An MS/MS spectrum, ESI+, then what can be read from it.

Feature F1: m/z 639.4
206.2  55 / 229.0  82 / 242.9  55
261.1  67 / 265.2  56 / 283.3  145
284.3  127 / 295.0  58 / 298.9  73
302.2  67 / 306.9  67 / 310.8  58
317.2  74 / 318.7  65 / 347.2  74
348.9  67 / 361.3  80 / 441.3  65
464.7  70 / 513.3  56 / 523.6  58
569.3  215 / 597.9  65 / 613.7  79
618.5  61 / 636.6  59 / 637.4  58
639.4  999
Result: Best ion formula, uncertain: C33H60NaO10+. RT = 10.5 min

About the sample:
Sample origin: Cyanobacteria
Instrument: maXis
Preparation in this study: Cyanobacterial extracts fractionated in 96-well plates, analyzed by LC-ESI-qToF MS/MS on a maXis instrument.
Method: LC-ESI-qToF MS/MS, maXis
Data set: Cyanobacteria
MassIVE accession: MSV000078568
